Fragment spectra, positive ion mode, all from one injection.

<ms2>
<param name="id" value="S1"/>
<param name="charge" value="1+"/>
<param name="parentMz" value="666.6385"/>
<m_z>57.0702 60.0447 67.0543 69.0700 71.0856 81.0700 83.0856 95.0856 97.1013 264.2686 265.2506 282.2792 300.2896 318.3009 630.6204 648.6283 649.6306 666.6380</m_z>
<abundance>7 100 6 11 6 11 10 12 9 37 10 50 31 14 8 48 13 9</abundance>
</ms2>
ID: Tentatively the lipid Cer 42:1;O3 (C42H83NO4, [M+H]+). RT = 661 s.
Assigned peaks: m/z 666.6380 C42H84NO4+ precursor; m/z 648.6283 C42H82NO3+; m/z 630.6204 C42H80NO2+; m/z 318.3009 C18H40NO3+; m/z 300.2896 C18H38NO2+; m/z 282.2792 C18H36NO+; m/z 264.2686 C18H34N+; m/z 97.1013 C7H13+; m/z 95.0856 C7H11+; m/z 83.0856 C6H11+; m/z 81.0700 C6H9+; m/z 71.0856 C5H11+; m/z 69.0700 C5H9+; m/z 67.0543 C5H7+; m/z 60.0447 C2H6NO+; m/z 57.0702 C4H9+

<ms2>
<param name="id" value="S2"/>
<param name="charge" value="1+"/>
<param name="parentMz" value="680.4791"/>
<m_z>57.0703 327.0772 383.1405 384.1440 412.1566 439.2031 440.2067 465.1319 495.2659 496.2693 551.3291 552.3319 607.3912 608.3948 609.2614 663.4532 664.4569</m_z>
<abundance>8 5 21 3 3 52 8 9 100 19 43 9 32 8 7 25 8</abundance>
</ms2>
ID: [M+NH4]+ of C42H63O4P, probably Tris(2,4-di-tert-butylphenyl)phosphate, CC(C)(C)c1ccc(OP(=O)(Oc2ccc(C(C)(C)C)cc2C(C)(C)C)Oc2ccc(C(C)(C)C)cc2C(C)(C)C)c(C(C)(C)C)c1. Class: Organic phosphoric acids and derivatives. RT = 669 s.
Candidates for C42H63O4P [M+NH4]+, with the chance of each: Tris(2,4-di-tert-butylphenyl)phosphate, CC(C)(C)c1ccc(OP(=O)(Oc2ccc(C(C)(C)C)cc2C(C)(C)C)Oc2ccc(C(C)(C)C)cc2C(C)(C)C)c(C(C)(C)C)c1 (0.86); something else (0.14)
Assigned peaks: m/z 663.4532 C42H64O4P+; m/z 607.3912 C38H56O4P+; m/z 551.3291 C34H48O4P+; m/z 495.2659 C30H40O4P+; m/z 439.2031 C26H32O4P+; m/z 383.1405 C22H24O4P+; m/z 327.0772 C18H16O4P+; m/z 57.0703 C4H9+ from *C(C)(C)C

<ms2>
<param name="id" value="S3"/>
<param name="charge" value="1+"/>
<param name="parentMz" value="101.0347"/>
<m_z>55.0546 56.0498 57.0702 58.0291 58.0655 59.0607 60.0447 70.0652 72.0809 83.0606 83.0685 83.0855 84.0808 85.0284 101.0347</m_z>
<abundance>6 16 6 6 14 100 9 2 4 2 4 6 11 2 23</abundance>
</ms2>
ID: C3H5N2O2+; most likely C3H4N2O2 as [M+H]+. No structure assigned. Much of the strong signal is not assigned to this ion. RT = 662 s

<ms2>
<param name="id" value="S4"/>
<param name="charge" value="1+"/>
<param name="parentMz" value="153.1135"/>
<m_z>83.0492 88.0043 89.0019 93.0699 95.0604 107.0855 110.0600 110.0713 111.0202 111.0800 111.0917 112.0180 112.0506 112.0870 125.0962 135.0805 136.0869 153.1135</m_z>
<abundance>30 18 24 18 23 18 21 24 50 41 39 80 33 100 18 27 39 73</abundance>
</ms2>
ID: Ion formula C7H13N4+; adduct and structure open. RT = 677 s

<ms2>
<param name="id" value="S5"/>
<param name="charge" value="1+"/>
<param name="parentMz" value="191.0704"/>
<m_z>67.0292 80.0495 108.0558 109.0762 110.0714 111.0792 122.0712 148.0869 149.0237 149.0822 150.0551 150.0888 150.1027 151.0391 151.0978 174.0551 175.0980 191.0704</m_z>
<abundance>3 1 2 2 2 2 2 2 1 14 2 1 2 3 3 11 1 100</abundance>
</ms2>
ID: Ion formula C11H11O3+; adduct and structure open. This ion alone may not settle the call. RT = 667 s

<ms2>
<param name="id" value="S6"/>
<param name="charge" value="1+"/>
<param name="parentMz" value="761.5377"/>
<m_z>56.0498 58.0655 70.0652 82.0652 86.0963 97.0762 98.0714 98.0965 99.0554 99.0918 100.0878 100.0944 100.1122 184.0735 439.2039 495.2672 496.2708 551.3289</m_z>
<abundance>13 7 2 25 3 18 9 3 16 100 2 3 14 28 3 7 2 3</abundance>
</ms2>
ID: Fragments with one fitting formula: 100.1122 C6H14N+, 99.0918 C5H11N2+, 99.0554 C4H7N2O+, 98.0714 C4H8N3+, 97.0762 C5H9N2+, 82.0652 C5H8N+, 58.0655 C3H8N+, 56.0498 C3H6N+. RT = 679 s

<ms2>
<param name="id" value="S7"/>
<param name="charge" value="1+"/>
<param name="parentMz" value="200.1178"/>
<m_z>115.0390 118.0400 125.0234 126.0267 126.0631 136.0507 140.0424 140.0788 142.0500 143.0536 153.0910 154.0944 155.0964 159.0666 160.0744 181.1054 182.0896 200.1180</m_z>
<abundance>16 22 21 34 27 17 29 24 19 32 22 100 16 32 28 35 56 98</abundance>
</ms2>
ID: Fragments with one fitting formula: 118.0400 C6H4N3+. RT = 677 s

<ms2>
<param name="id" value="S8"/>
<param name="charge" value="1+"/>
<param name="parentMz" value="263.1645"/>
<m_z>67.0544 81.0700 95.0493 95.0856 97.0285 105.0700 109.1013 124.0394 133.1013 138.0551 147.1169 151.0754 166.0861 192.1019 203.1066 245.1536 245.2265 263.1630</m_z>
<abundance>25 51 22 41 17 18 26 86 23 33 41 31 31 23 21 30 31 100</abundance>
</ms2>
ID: C16H23O3+; most likely C16H22O3 as [M+H]+. No structure assigned. RT = 669 s.
Assigned peaks: m/z 263.1630 C16H23O3+ precursor; m/z 245.1536 C16H21O2+; m/z 203.1066 C13H15O2+; m/z 151.0754 C9H11O2+; m/z 147.1169 C11H15+; m/z 133.1013 C10H13+; m/z 109.1013 C8H13+; m/z 105.0700 C8H9+; m/z 97.0285 C5H5O2+; m/z 95.0856 C7H11+; m/z 95.0493 C6H7O+; m/z 81.0700 C6H9+; m/z 67.0544 C5H7+

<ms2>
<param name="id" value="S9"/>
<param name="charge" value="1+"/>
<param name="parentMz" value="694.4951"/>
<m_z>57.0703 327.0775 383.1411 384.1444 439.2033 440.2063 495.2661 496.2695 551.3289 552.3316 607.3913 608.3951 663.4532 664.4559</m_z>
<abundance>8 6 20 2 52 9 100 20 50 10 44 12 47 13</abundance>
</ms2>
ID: Mass differences fit CH5N to 663.4532. Fragments with one fitting formula: 57.0703 C4H9+. Ranked ion formulas (unconfirmed): C43H69NO4P+, score 0.09. RT = 675 s

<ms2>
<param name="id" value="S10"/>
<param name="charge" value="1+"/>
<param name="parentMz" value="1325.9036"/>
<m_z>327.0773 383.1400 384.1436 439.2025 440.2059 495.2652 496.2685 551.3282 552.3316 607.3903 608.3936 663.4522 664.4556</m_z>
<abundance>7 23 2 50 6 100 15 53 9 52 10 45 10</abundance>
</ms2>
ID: Best ion formula, uncertain: C84H127O8P2+. This ion alone may not settle the call. RT = 673 s

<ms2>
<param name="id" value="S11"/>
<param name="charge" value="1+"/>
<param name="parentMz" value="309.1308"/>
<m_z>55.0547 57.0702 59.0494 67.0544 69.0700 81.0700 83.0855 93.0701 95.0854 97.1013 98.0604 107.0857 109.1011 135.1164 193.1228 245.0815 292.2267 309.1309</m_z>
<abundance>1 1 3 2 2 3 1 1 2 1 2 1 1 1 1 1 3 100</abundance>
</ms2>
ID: C14H22NaO6+; most likely C14H22O6 as [M+Na]+. No structure assigned. RT = 680 s.
Assigned peaks: m/z 309.1309 C14H22NaO6+ precursor; m/z 193.1228 C12H17O2+; m/z 135.1164 C10H15+; m/z 109.1011 C8H13+; m/z 107.0857 C8H11+; m/z 97.1013 C7H13+; m/z 95.0854 C7H11+; m/z 93.0701 C7H9+; m/z 83.0855 C6H11+; m/z 81.0700 C6H9+; m/z 69.0700 C5H9+; m/z 67.0544 C5H7+; m/z 59.0494 C3H7O+; m/z 57.0702 C4H9+; m/z 55.0547 C4H7+

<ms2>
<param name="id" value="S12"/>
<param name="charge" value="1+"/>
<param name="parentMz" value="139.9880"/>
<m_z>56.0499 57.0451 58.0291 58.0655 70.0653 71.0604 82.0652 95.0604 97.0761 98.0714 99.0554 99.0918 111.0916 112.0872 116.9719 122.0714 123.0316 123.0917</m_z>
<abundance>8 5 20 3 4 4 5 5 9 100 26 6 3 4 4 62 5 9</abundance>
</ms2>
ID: Not annotated. RT = 668 s

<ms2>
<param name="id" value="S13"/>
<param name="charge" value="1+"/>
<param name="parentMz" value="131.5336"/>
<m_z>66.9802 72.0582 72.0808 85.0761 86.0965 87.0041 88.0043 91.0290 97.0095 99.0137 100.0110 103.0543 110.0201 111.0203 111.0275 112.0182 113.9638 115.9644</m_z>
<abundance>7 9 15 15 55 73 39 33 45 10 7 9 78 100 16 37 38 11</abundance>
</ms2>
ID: Unknown. RT = 674 s

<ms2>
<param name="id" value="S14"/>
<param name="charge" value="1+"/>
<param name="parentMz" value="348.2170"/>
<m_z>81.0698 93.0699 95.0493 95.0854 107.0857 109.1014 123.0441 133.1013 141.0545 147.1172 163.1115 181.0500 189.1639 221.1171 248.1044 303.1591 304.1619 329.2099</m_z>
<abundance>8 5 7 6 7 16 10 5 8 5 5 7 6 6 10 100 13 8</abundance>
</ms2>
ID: Best ion formula, uncertain: C20H30NO4+. RT = 665 s.
Assigned peaks: m/z 303.1591 C18H23O4+; m/z 248.1044 C14H16O4+•; m/z 221.1171 C13H17O3+; m/z 189.1639 C14H21+; m/z 181.0500 C9H9O4+; m/z 163.1115 C11H15O+; m/z 147.1172 C11H15+; m/z 141.0545 C7H9O3+; m/z 133.1013 C10H13+; m/z 123.0441 C7H7O2+; m/z 109.1014 C8H13+; m/z 107.0857 C8H11+; m/z 95.0854 C7H11+; m/z 95.0493 C6H7O+; m/z 93.0699 C7H9+; m/z 81.0698 C6H9+

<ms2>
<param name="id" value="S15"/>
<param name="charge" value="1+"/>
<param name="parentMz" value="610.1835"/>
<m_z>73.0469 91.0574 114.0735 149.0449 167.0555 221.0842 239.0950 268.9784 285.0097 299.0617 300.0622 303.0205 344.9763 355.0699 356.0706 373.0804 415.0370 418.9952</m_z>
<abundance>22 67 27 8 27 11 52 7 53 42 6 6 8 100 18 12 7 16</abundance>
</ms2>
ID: Reads as siloxane background ion. RT = 662 s

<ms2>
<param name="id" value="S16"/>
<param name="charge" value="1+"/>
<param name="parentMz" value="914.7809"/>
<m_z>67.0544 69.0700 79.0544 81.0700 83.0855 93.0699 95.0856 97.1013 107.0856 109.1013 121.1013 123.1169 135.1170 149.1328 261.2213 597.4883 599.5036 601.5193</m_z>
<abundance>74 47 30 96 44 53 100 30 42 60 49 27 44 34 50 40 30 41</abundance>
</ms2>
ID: C57H104NO7+; most likely C57H100O7 as [M+NH4]+. No structure assigned. RT = 667 s.
Assigned peaks: m/z 601.5193 C39H69O4+; m/z 599.5036 C39H67O4+; m/z 597.4883 C39H65O4+; m/z 261.2213 C18H29O+; m/z 149.1328 C11H17+; m/z 135.1170 C10H15+; m/z 123.1169 C9H15+; m/z 121.1013 C9H13+; m/z 109.1013 C8H13+; m/z 107.0856 C8H11+; m/z 97.1013 C7H13+; m/z 95.0856 C7H11+; m/z 93.0699 C7H9+; m/z 83.0855 C6H11+; m/z 81.0700 C6H9+; m/z 79.0544 C6H7+; m/z 69.0700 C5H9+; m/z 67.0544 C5H7+

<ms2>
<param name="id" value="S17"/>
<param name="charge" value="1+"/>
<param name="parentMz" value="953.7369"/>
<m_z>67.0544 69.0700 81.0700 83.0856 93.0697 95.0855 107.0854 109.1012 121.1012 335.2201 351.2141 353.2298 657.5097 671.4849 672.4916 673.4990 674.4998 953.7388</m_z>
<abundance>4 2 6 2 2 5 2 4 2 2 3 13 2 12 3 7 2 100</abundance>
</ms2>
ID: Best ion formula, uncertain: C57H102NaO9+. RT = 665 s.
Assigned peaks: m/z 953.7388 C57H102NaO9+ precursor; m/z 671.4849 C39H68NaO7+; m/z 657.5097 C41H69O6+; m/z 353.2298 C18H34NaO5+; m/z 351.2141 C18H32NaO5+; m/z 335.2201 C18H32NaO4+; m/z 121.1012 C9H13+; m/z 109.1012 C8H13+; m/z 107.0854 C8H11+; m/z 95.0855 C7H11+; m/z 93.0697 C7H9+; m/z 83.0856 C6H11+; m/z 81.0700 C6H9+; m/z 69.0700 C5H9+; m/z 67.0544 C5H7+

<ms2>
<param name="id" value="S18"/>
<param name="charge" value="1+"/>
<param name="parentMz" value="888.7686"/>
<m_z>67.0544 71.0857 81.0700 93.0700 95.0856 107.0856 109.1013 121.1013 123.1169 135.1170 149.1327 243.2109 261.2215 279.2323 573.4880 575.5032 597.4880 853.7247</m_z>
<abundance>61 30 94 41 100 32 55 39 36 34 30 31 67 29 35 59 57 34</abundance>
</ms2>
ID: Best ion formula, uncertain: C55H102NO7+. RT = 669 s.
Assigned peaks: m/z 575.5032 C37H67O4+; m/z 573.4880 C37H65O4+; m/z 279.2323 C18H31O2+; m/z 261.2215 C18H29O+; m/z 243.2109 C18H27+; m/z 149.1327 C11H17+; m/z 135.1170 C10H15+; m/z 123.1169 C9H15+; m/z 121.1013 C9H13+; m/z 109.1013 C8H13+; m/z 107.0856 C8H11+; m/z 95.0856 C7H11+; m/z 93.0700 C7H9+; m/z 81.0700 C6H9+; m/z 71.0857 C5H11+; m/z 67.0544 C5H7+

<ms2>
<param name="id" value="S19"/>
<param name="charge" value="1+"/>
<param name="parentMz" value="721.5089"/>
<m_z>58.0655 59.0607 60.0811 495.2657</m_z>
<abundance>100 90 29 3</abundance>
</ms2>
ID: Fragments with one fitting formula: 60.0811 C3H10N+, 59.0607 C2H7N2+, 58.0655 C3H8N+. RT = 683 s

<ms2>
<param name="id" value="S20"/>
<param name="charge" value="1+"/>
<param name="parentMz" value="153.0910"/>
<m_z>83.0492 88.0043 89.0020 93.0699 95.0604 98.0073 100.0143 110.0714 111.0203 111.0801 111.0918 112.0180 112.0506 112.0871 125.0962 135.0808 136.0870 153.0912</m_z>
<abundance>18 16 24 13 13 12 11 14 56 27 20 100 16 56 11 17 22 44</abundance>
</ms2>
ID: Best ion formula, uncertain: C9H13O2+. RT = 675 s

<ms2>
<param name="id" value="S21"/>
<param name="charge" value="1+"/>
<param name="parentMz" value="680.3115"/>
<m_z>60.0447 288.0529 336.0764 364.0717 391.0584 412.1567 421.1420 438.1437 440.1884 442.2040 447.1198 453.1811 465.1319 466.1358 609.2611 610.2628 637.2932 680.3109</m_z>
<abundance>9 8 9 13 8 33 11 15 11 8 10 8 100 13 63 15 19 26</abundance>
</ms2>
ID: Fragments with one fitting formula: 60.0447 C2H6NO+. RT = 665 s

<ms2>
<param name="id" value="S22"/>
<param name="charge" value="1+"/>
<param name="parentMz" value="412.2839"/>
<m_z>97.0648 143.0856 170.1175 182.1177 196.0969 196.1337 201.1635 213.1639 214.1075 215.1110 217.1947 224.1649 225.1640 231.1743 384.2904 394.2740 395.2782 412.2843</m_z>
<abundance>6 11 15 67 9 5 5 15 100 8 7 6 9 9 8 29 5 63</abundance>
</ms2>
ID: Ion formula C26H38NO3+; adduct and structure open. Class: Prenol lipids. RT = 666 s.
Assigned peaks: m/z 412.2843 C26H38NO3+ precursor; m/z 394.2740 C26H36NO2+; m/z 384.2904 C25H38NO2+; m/z 231.1743 C16H23O+; m/z 225.1640 C17H21+; m/z 224.1649 C13H22NO2+; m/z 217.1947 C16H25+; m/z 213.1639 C16H21+; m/z 201.1635 C15H21+; m/z 196.1337 C11H18NO2+; m/z 196.0969 C10H14NO3+; m/z 182.1177 C10H16NO2+; m/z 170.1175 C9H16NO2+; m/z 143.0856 C11H11+; m/z 97.0648 C6H9O+

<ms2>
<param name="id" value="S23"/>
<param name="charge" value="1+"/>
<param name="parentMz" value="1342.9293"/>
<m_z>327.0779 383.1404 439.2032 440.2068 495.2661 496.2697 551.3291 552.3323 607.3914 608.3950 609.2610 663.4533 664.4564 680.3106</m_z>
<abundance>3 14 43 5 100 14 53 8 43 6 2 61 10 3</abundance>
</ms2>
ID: Best ion formula, uncertain: C84H130NO8P2+. This ion alone may not settle the call. RT = 684 s

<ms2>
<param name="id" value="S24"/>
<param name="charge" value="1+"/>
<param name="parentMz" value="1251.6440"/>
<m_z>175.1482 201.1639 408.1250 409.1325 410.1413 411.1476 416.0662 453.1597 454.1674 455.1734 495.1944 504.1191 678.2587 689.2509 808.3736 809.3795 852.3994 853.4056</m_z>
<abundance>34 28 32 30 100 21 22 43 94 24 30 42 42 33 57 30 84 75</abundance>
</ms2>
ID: Unknown. RT = 663 s

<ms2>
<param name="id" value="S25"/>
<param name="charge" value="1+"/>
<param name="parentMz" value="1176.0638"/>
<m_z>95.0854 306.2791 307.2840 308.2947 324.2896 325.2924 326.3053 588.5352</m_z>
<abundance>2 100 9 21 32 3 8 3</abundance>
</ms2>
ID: Best ion formula, uncertain: C76H139N2O6+. RT = 682 s.
Candidates for C38H69NO3 [2M+H]+, with the chance of each: CCCCCC=CCC=CCCCCCCCC(=O)NCCOC(=O)CCCCCCCC=CCCCCCCCC (in silico) (0.18); something else (0.82)
Assigned peaks: m/z 326.3053 C20H40NO2+; m/z 324.2896 C20H38NO2+; m/z 308.2947 C20H38NO+; m/z 306.2791 C20H36NO+

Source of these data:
Sample origin: Alternaria
MS platform: Q Exactive
Study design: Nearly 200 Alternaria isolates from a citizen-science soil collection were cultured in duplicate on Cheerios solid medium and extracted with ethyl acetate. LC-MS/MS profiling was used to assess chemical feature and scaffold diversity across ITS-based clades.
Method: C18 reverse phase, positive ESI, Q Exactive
Material: fungal culture extract
Extract: ethyl acetate
Time: 3 weeks
Dataset: Chemical and Genetic Fungal Diversity
Repository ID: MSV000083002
